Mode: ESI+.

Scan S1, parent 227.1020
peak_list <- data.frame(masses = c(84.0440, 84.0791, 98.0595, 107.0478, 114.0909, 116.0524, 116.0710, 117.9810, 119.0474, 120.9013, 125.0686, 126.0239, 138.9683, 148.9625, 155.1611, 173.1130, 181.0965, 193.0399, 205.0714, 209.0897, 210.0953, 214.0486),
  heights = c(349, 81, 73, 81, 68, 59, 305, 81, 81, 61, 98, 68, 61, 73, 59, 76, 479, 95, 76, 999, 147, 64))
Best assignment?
The ion is C10H15N2O4+. Possibly formed in the source. Retention time: 0.6 min.

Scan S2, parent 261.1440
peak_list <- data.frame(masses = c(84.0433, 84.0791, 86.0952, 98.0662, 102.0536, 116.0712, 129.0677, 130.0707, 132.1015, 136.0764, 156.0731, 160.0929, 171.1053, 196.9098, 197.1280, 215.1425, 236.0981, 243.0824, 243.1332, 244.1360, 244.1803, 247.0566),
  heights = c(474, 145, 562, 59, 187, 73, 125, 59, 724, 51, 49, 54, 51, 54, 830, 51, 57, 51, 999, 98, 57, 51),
  annotation = c("C4H6NO+", NA, "C5H12N+", NA, "C4H8NO2+", "C5H10NO2+", NA, NA, "C6H14NO2+", "C8H10NO+", NA, NA, NA, NA, "C10H17N2O2+ loss of CH2O2 + H2O", NA, NA, NA, "C11H19N2O4+ loss of H2O", NA, NA, NA))
What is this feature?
Tentatively Glu-Leu, CC(C)CC(NC(=O)C(N)CCC(=O)O)C(=O)O or a related isomer (C11H20N2O5, [M+H]+). Class: Carboxylic acids and derivatives. Retention time: 0.6 min.
Structure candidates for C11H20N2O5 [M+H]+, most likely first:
  Glu-Leu, CC(C)CC(NC(=O)C(N)CCC(=O)O)C(=O)O, p=0.53
  glutamylisoleucine, CCC(C)C(NC(=O)C(N)CCC(=O)O)C(=O)O, p=0.06
  not listed, p=0.41

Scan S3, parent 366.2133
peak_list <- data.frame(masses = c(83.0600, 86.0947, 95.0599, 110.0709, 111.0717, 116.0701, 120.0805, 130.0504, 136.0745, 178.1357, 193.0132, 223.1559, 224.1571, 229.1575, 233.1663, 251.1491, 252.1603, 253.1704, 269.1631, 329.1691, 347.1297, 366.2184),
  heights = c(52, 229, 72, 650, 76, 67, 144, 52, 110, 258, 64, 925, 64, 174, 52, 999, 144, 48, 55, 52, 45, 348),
  annotation = c("C4H7N2+", NA, "C5H7N2+", "C5H8N3+", NA, "C5H10NO2+", NA, "C5H8NO3+", "C8H10NO+", "C12H18O+•", NA, NA, NA, NA, NA, "C12H19N4O2+", "C14H22NO3+", NA, NA, NA, NA, NA))
Which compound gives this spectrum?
Tentatively CC(C)CC(NC(=O)C(N)Cc1cnc[nH]1)C(=O)N1CCCC1C(=O)O or a related isomer (C17H27N5O4, [M+H]+). Class: Carboxylic acids and derivatives. Retention time: 0.6 min.
Structure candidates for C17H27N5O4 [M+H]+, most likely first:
  CC(C)CC(NC(=O)C(N)Cc1cnc[nH]1)C(=O)N1CCCC1C(=O)O, p=0.44
  CCC(C)C(NC(=O)C(N)Cc1cnc[nH]1)C(=O)N1CCCC1C(=O)O, p=0.16
  not listed, p=0.40

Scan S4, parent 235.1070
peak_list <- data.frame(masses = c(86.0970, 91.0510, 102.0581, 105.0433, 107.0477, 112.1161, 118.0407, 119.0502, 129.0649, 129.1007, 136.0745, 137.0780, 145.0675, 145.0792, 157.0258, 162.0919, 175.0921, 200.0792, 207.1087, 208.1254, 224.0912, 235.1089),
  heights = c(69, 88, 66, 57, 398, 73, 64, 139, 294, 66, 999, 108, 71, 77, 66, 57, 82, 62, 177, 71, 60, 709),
  annotation = c(NA, "C2H7N2O2+", NA, "C6H5N2+", "C7H7O+", NA, NA, NA, "C5H9N2O2+", NA, "C8H10NO+ loss of C4H5NO2", NA, NA, NA, NA, "C10H12NO+ loss of C2H3NO2", NA, NA, NA, NA, NA, "C12H15N2O3+ precursor"))
What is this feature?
C12H15N2O3+; most likely C12H14N2O3 as [M+H]+. No structure assigned. Class: Carboxylic acids and derivatives. Retention time: 0.6 min.
Structure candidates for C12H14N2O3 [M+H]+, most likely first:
  cyclo(L-Tyr-Ala), CC1NC(=O)C(Cc2ccc(O)cc2)NC1=O, p=0.14
  not listed, p=0.86

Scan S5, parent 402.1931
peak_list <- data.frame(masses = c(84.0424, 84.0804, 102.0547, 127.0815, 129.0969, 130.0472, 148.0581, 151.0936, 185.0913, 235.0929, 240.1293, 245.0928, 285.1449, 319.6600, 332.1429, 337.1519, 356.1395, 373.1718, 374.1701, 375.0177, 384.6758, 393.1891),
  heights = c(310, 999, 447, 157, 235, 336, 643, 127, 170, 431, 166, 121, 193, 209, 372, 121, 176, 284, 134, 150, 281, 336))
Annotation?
Small ions: 102.0547 C4H8NO2+, 84.0804 C5H10N+. Commonly read as 84.0804 (lysine or pipecolate immonium), though other structures fit. Retention time: 0.7 min.

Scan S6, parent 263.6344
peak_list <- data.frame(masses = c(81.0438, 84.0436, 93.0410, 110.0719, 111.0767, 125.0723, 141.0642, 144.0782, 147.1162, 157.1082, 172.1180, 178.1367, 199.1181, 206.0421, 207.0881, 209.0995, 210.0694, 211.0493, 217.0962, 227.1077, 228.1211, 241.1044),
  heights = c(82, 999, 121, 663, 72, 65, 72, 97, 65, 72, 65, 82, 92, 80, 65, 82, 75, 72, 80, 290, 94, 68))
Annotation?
No confident match or formula. Retention time: 0.7 min.

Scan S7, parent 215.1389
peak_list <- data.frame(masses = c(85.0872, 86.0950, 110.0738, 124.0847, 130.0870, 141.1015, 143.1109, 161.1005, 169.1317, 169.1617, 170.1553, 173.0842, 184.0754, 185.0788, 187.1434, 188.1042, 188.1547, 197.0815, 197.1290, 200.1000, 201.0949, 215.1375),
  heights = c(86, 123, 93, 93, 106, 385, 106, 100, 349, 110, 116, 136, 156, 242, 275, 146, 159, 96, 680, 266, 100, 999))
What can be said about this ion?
C10H19N2O3+; most likely C10H18N2O3 as [M+H]+. No structure assigned. Retention time: 0.7 min.

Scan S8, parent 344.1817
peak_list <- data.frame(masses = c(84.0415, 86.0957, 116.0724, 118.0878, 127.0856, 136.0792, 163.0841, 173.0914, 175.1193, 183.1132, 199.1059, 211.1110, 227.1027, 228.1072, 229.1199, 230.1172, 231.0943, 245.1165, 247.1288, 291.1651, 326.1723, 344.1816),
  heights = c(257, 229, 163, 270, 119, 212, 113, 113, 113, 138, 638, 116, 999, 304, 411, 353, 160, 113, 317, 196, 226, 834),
  annotation = c(NA, "C5H12N+", NA, NA, "C6H11N2O+", NA, NA, "C7H13N2O3+", NA, "C9H15N2O2+", "C9H15N2O3+", "C13H13N3+•", "C10H15N2O4+", NA, "C13H15N3O+•", "C14H16NO2+", NA, "C13H15N3O2+•", "C10H19N2O5+ loss of C5H7NO", NA, "C15H24N3O5+ loss of H2O", "C15H26N3O6+ precursor"))
Best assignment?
C15H26N3O6+; most likely C15H25N3O6 as [M+H]+. No structure assigned. Retention time: 0.7 min.
Structure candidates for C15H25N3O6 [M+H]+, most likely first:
  Pro-Glu-Val, CC(C)C(NC(=O)C(CCC(=O)O)NC(=O)C1CCCN1)C(=O)O, p=0.21
  CC(C)C(N)C(=O)ON1CCCC1C(=O)ON1CCCC1C(=O)O, p=0.03
  not listed, p=0.76

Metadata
Species named by the depositors: Homo sapiens
Mass spectrometer: maXis
Setting: anaerobic
Extract: SPE, 100% methanol elution
Medium: brain heart infusion broth
Strain: Parabacteroides merdae CL09T00C40
Method: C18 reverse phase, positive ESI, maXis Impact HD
Material: culture supernatant
Data set: HMP cultures full set
Accession: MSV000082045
